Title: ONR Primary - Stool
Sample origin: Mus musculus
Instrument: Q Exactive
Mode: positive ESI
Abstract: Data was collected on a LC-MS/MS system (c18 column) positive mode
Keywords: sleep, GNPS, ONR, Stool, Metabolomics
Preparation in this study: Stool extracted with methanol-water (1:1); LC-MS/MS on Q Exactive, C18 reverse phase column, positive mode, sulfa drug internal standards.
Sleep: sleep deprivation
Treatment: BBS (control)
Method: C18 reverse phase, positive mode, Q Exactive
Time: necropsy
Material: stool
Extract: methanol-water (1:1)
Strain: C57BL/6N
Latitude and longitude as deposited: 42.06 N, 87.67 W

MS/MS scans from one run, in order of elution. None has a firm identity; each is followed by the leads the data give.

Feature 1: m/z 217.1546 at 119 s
[mz[56.9652]=16 / mz[72.0809]=100 <C4H10N+ (C6H11NO3 lost)> / mz[84.9598]=28 / mz[144.0812]=4 / mz[157.0259]=7 / mz[158.1171]=5 <C8H16NO2+ (C2H5NO lost)> / mz[161.0484]=6 / mz[189.0429]=21 / mz[194.9433]=9]
Interpretation: Likely formula C10H20N2O3 ([M+H]+, ion C10H21N2O3+). Likely class: Carboxylic acids and derivatives. A better scan would help confirm this. Confidence 0.92.
Candidates for C10H20N2O3 [M+H]+, with the chance of each: 15% Valylvaline, CC(C)C(N)C(=O)NC(C(=O)O)C(C)C; 85% none of these

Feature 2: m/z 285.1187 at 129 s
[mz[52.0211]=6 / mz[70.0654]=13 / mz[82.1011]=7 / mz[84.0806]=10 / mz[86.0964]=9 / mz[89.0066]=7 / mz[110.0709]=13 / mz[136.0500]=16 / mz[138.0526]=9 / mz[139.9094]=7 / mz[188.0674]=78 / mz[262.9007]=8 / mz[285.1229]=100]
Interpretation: Formula candidates: C11H17N4O5+ (score 0.56, explains 69%). Top candidate: [M+H]+ of C11H16N4O5. If C11H17N4O5+: peaks explained: 136.0500 C6H6N3O+, 110.0709 C5H8N3+, 86.0964 C5H12N+, 84.0806 C5H10N+, 70.0654 C4H8N+.

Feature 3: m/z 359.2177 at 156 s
[mz[70.0653]=22 <C4H8N+> / mz[84.0808]=47 <C5H10N+> / mz[86.0962]=26 <C5H12N+> / mz[96.0807]=17 <C6H10N+> / mz[113.1070]=13 <C6H13N2+> / mz[128.0703]=41 <C6H10NO2+> / mz[140.0704]=42 <C7H10NO2+> / mz[155.1176]=75 <C8H15N2O+> / mz[200.1392]=8 / mz[203.1030]=7 <C8H15N2O4+ (C9H16O2 lost)> / mz[227.1021]=8 <C10H15N2O4+ (C7H16O2 lost)> / mz[245.1127]=100 <C10H17N2O5+ (C7H14O lost)> / mz[313.2120]=16 <C16H29N2O4+ (CH2O2 lost)> / mz[359.2164]=32 <C17H31N2O6+ precursor>]
Interpretation: Likely formula C17H30N2O6 ([M+H]+, ion C17H31N2O6+). A better scan would help confirm this. Confidence 0.86.

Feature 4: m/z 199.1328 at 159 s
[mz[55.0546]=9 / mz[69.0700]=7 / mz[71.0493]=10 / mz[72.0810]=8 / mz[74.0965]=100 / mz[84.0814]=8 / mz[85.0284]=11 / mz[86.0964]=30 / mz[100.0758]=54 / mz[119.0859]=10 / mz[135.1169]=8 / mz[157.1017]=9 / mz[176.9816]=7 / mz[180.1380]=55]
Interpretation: By mass alone: 135.1169 C10H15+, 85.0284 C4H5O2+, 74.0965 C4H12N+, 71.0493 C4H7O+, 69.0700 C5H9+, 55.0546 C4H7+.

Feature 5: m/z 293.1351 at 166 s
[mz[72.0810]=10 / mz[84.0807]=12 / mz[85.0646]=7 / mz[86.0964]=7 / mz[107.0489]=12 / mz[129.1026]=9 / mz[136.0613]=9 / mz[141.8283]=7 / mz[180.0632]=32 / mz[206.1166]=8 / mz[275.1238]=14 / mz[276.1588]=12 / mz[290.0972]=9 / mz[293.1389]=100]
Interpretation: Formula candidates: C12H17N6O3+ (score 0.85, explains 74%). Top candidate: [M+H]+ of C12H16N6O3. If C12H17N6O3+: peaks explained: 275.1238 C12H15N6O2+, 136.0613 C5H6N5+, 129.1026 C6H13N2O+, 107.0489 C7H7O+, 86.0964 C5H12N+, 85.0646 C5H9O+, 84.0807 C5H10N+, 72.0810 C4H10N+. Precursor loses H2O to 275.1238.

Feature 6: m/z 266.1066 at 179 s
[mz[84.0810]=6 <C5H10N+ (C6H6N4OS lost)> / mz[121.0653]=5 <C8H9O+ (C3H7N5S lost)> / mz[123.0801]=11 <C8H11O+ (C3H5N5S lost)> / mz[134.0459]=4 <C5H4N5+ (C6H12OS lost)> / mz[182.0491]=100 <C6H8N5S+ from *Nc1nc(SC)nc2nc[nH]c12> / mz[194.0490]=7 <C7H8N5S+ from *CNc1nc(SC)nc2nc[nH]c12> / mz[231.0691]=21 <C11H11N4S+ (H2O + NH3 lost)> / mz[247.1329]=12 / mz[248.0958]=45 <C11H14N5S+ (H2O lost)> / mz[248.1367]=5 / mz[266.1068]=93 <C11H16N5OS+ precursor>]
Interpretation: [M+H]+ of C11H15N5OS, probably CSc1nc(NCC=C(C)CO)c2[nH]cnc2n1. Confidence 0.77.
Candidates for C11H15N5OS [M+H]+, with the chance of each: 77% CSc1nc(NCC=C(C)CO)c2[nH]cnc2n1; 23% none of these

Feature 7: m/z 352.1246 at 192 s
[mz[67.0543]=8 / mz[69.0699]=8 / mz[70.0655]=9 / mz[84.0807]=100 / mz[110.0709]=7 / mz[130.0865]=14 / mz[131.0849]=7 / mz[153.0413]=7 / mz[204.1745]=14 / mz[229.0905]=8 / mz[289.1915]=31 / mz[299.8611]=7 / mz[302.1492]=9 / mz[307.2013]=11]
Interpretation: By mass alone: 131.0849 C10H11+, 130.0865 C6H12NO2+, 110.0709 C5H8N3+, 84.0807 C5H10N+, 70.0655 C4H8N+, 69.0699 C5H9+, 67.0543 C5H7+. Possible markers: 84.0807 (lysine or pipecolate immonium).

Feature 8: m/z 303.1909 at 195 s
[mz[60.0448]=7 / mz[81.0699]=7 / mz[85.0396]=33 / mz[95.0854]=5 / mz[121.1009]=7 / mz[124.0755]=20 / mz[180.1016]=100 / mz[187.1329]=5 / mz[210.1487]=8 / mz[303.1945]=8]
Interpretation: Formula candidates: C14H27N2O5+ (score 0.10, explains 75%). By mass alone: 124.0755 C7H10NO+, 121.1009 C9H13+, 95.0854 C7H11+, 85.0396 C3H5N2O+, 81.0699 C6H9+, 60.0448 C2H6NO+.

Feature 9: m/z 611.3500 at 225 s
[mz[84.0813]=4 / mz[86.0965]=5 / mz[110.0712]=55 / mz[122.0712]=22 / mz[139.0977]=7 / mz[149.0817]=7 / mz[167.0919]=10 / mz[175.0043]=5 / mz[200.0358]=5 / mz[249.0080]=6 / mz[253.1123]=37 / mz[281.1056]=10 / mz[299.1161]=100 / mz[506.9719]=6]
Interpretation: By mass alone: 139.0977 C6H11N4+, 122.0712 C6H8N3+, 110.0712 C5H8N3+. Possible markers: 110.0712 (histidine immonium).

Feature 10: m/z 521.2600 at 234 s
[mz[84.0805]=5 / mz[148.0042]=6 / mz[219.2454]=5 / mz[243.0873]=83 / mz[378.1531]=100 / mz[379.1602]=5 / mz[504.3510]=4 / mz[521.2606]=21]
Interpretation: Formula candidates: C25H37N4O8+ (score 0.10, explains 74%). By mass alone: 84.0805 C5H10N+.

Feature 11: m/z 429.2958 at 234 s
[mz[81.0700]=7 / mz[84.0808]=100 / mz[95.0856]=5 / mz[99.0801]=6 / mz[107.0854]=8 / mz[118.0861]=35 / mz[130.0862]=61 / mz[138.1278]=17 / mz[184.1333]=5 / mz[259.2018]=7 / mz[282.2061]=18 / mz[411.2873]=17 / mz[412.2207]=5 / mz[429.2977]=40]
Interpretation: Formula candidates: C22H41N2O6+ (score 0.77, explains 84%). Top candidate: [M+H]+ of C22H40N2O6. If C22H41N2O6+: main product ions: 282.2061 C16H28NO3+, 259.2018 C13H27N2O3+, 184.1333 C10H18NO2+, 138.1278 C9H16N+, 130.0862 C6H12NO2+, 118.0861 C5H12NO2+, 107.0854 C8H11+, 99.0801 C6H11O+, 95.0856 C7H11+, 84.0808 C5H10N+, 81.0700 C6H9+.

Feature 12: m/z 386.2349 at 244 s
[mz[67.0546]=7 <C5H7+> / mz[79.0545]=6 <C6H7+> / mz[81.0337]=6 <C5H5O+> / mz[81.0699]=33 <C6H9+> / mz[83.0857]=8 <C6H11+> / mz[93.0697]=12 <C7H9+> / mz[95.0855]=30 <C7H11+> / mz[107.0859]=9 <C8H11+> / mz[109.1011]=11 <C8H13+> / mz[121.1011]=10 <C9H13+> / mz[126.0217]=100 <C2H8NO3S+> / mz[133.1012]=7 <C10H13+> / mz[135.1166]=6 <C10H15+> / mz[261.2207]=21 <C18H29O+ (C2H7NO3S lost)>]
Interpretation: Tentatively the lipid FA 18:3 amide of taurine (C20H35NO4S, [M+H]+). Confidence 0.77.

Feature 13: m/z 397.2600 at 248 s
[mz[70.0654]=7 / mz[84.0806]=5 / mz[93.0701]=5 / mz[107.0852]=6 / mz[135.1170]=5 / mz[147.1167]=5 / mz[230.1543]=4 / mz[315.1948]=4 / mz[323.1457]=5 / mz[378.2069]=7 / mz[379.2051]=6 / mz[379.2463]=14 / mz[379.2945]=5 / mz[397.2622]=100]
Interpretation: By mass alone: 147.1167 C11H15+, 135.1170 C10H15+, 107.0852 C8H11+, 93.0701 C7H9+, 84.0806 C5H10N+, 70.0654 C4H8N+. Possible markers: 84.0806 (lysine or pipecolate immonium), 70.0654 (proline immonium).

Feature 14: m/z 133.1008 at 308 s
[mz[74.9376]=3 / mz[79.0544]=8 <C6H7+ (C4H6 lost)> / mz[89.0021]=10 / mz[91.0541]=40 <C7H7+ (C3H6 lost)> / mz[92.0573]=4 / mz[98.0071]=8 / mz[105.0699]=75 <C8H9+ (C2H4 lost)> / mz[115.0542]=3 / mz[131.0852]=3 / mz[133.1010]=100 <C10H13+ precursor>]
Interpretation: Likely formula C10H14O ([M+H-H2O]+, ion C10H13+). A better scan would help confirm this. Confidence 0.80.

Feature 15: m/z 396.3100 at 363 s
[mz[57.0338]=5 <C3H5O+> / mz[69.0700]=7 <C5H9+> / mz[81.0700]=6 <C6H9+> / mz[85.0287]=5 <C4H5O2+> / mz[95.0856]=18 <C7H11+> / mz[96.0442]=100 <C5H6NO+> / mz[107.0853]=7 <C8H11+> / mz[109.1010]=4 <C8H13+> / mz[119.0853]=11 <C9H11+> / mz[121.1010]=4 <C9H13+> / mz[131.0842]=4 / mz[159.1175]=6 <C12H15+> / mz[173.1329]=4 <C13H17+> / mz[396.3105]=95 <C23H42NO4+ precursor>]
Interpretation: Tentative composition C23H42NO4+. Confidence 0.54.
